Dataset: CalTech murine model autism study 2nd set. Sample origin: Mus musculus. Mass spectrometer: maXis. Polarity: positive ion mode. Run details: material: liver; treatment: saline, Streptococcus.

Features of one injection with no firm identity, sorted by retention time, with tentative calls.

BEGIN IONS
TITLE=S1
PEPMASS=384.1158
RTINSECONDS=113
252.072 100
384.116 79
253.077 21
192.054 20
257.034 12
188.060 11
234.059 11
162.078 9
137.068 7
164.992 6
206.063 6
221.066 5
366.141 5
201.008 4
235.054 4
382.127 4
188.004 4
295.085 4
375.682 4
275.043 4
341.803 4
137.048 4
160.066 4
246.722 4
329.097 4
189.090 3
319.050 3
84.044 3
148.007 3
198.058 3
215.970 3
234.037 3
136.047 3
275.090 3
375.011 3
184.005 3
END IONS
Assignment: [M+H]+ of C14H17N5O8; best candidate, uncertain: S-N6-succinyladenosine, O=C(O)CC(Nc1ncnc2c1ncn2C1OC(CO)C(O)C1O)C(=O)O. Likely class: Purine nucleosides. Estimated probability 0.51.
Peak assignments: 162.078 = C7H8N5+; 192.054 = C9H8N2O3+•; 384.116 = C14H18N5O8+ precursor
Structure candidates for C14H17N5O8 [M+H]+, most likely first: 0.51 S-N6-succinyladenosine, O=C(O)CC(Nc1ncnc2c1ncn2C1OC(CO)C(O)C1O)C(=O)O; 0.49 none of these

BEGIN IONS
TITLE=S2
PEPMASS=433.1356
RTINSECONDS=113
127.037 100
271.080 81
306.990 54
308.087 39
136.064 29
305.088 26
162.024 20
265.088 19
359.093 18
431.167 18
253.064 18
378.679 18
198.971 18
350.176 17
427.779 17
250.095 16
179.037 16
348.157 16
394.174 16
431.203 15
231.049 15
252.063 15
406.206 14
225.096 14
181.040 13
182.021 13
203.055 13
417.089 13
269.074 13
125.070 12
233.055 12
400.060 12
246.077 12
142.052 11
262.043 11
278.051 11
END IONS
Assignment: The ion is C18H25O12+. This scan alone may not settle the call. Some main peaks are unassigned, so the spectrum may be mixed.

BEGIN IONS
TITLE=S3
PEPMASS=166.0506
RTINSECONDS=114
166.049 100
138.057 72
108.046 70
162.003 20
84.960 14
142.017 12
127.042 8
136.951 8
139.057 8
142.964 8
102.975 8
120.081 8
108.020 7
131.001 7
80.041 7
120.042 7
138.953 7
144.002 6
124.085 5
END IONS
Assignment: Best ion formula, uncertain: C8H8NO3+. The call may need more than this one scan.

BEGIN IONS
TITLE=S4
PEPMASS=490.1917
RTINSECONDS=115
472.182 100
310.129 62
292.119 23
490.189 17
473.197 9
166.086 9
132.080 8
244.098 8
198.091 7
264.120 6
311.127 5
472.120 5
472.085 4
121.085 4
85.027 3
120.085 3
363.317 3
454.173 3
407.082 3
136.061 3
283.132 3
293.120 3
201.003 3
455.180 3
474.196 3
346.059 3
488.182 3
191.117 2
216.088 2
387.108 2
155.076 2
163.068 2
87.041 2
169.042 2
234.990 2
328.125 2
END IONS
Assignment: Likely formula C21H31NO12 ([M+H]+, ion C21H32NO12+). This scan alone may not settle the call. Estimated probability 0.92.
Peak assignments: 166.086 = C9H12NO2+; 198.091 = C13H12NO+; 244.098 = C14H14NO3+; 292.119 = C15H18NO5+ (loss of C6H14O7); 310.129 = C15H20NO6+ (loss of C6H12O6); 472.182 = C21H30NO11+ (loss of H2O)
Structure candidates for C21H31NO12 [M+H]+, most likely first: 0.30 O=C(O)C(Cc1ccccc1)NCC1(O)OCC(O)C(OC2OC(CO)C(O)C(O)C2O)C1O; 0.05 O=C(O)C(Cc1ccccc1)NCC1(O)OC(CO)C(OC2OC(CO)C(O)C(O)C2O)C1O (in silico); 0.65 none of these

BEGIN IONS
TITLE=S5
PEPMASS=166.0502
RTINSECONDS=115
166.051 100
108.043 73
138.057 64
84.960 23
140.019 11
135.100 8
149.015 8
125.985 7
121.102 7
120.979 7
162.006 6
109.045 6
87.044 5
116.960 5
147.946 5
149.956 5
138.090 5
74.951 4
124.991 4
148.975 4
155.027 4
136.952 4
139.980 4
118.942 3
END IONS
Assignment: Best ion formula, uncertain: C8H8NO3+. The call may need more than this one scan.

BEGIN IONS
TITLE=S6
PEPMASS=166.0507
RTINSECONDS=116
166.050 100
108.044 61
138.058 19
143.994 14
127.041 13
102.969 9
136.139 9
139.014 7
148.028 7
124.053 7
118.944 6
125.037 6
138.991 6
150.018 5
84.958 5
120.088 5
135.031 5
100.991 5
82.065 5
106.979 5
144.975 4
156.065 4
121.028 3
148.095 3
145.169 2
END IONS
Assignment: Best ion formula, uncertain: C8H8NO3+.

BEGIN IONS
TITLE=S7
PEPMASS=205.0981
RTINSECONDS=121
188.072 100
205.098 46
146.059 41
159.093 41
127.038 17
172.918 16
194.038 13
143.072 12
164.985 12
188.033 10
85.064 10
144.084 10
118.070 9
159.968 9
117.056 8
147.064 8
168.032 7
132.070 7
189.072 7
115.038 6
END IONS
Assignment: Likely formula C11H12N2O2 ([M+H]+, ion C11H13N2O2+).

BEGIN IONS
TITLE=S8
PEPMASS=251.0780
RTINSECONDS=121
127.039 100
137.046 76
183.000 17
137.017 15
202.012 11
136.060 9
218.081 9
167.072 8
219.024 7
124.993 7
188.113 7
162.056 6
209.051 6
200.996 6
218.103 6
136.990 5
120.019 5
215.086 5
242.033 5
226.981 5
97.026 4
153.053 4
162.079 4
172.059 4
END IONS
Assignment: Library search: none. Tentative formulas, best first: C10H11N4O4+ (48% of fragment height).

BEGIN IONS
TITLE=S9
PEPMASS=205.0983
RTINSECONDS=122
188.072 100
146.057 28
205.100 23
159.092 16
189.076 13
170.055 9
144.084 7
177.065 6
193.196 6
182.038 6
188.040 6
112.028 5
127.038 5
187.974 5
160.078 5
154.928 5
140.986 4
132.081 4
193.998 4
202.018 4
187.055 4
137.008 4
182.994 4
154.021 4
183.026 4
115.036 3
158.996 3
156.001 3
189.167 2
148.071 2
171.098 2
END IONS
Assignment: The ion is C11H13N2O2+. This scan alone may not settle the call.

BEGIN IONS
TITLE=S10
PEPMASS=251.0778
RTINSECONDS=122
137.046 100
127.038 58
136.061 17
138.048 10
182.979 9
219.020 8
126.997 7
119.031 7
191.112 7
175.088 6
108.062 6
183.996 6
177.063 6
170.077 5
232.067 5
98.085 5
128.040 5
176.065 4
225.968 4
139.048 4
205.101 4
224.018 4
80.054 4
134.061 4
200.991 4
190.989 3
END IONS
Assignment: Best ion formula, uncertain: C10H11N4O4+. Estimated probability 0.53.
Peak assignments: 127.038 = C4H5N3O2+•; 137.046 = C5H5N4O+ (loss of C5H6O3)

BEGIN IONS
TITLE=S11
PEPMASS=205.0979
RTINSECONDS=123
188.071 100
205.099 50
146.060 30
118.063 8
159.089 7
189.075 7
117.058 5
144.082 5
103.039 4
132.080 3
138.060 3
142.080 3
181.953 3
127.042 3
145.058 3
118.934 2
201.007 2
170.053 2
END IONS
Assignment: Likely formula C11H12N2O2 ([M+H]+, ion C11H13N2O2+). This scan alone may not settle the call. Estimated probability 0.81.
Peak assignments: 146.060 = C9H8NO+ (loss of C2H5NO); 188.071 = C11H10NO2+ (loss of NH3); 205.099 = C11H13N2O2+ precursor
Structure candidates for C11H12N2O2 [M+H]+, most likely first: 0.20 Tryptophan, NC(Cc1c[nH]c2ccccc12)C(=O)O; 0.04 2-(1H-indol-3-ylmethylamino)acetic acid, O=C(O)CNCc1c[nH]c2ccccc12; 0.76 none of these

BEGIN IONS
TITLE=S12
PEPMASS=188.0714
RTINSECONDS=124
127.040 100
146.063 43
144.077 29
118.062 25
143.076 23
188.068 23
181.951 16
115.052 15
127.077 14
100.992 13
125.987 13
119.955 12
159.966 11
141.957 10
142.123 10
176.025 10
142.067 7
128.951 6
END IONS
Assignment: Best ion formula, uncertain: C11H10NO2+. Some main peaks are unassigned, so the spectrum may be mixed.

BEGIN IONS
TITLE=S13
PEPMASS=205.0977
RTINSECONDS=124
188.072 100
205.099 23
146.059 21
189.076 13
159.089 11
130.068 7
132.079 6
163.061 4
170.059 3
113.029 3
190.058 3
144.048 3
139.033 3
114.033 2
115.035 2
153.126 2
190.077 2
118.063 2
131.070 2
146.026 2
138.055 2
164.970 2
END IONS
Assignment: Likely formula C11H12N2O2 ([M+H]+, ion C11H13N2O2+). This scan alone may not settle the call. Estimated probability 0.81.
Peak assignments: 188.072 = C11H10NO2+ (loss of NH3); 205.099 = C11H13N2O2+ precursor
Structure candidates for C11H12N2O2 [M+H]+, most likely first: 0.20 Tryptophan, NC(Cc1c[nH]c2ccccc12)C(=O)O; 0.04 2-(1H-indol-3-ylmethylamino)acetic acid, O=C(O)CNCc1c[nH]c2ccccc12; 0.76 none of these

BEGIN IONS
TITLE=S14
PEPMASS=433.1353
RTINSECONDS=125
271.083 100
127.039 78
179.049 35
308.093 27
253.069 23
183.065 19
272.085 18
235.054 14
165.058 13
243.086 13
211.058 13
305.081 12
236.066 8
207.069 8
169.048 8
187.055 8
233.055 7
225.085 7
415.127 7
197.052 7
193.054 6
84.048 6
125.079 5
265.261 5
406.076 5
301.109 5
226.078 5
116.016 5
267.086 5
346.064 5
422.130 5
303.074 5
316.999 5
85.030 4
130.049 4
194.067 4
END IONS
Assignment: Likely formula C18H24O12 ([M+H]+, ion C18H25O12+). This scan alone may not settle the call. Estimated probability 0.83.
Peak assignments: 127.039 = C6H7O3+; 179.049 = C13H7O+; 183.065 = C9H11O4+; 243.086 = C11H15O6+ (loss of C7H10O6); 267.086 = C13H15O6+ (loss of C5H10O6); 271.083 = C12H15O7+ (loss of C6H10O5); 301.109 = C17H17O5+ (loss of CH8O7)

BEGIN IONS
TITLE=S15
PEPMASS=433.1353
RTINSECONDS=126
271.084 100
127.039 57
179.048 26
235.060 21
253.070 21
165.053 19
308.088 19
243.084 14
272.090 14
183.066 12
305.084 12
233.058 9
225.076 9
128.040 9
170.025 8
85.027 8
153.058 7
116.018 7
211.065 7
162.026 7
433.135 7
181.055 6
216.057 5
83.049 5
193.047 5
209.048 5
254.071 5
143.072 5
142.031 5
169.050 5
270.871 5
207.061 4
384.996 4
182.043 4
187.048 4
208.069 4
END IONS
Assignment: The ion is C18H25O12+. This scan alone may not settle the call.

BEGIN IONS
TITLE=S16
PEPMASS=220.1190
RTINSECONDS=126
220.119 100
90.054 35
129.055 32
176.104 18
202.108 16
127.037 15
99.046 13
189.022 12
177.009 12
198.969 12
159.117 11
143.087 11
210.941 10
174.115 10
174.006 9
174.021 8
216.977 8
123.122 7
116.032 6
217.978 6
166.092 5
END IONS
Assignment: Likely formula C9H17NO5 ([M+H]+, ion C9H18NO5+).
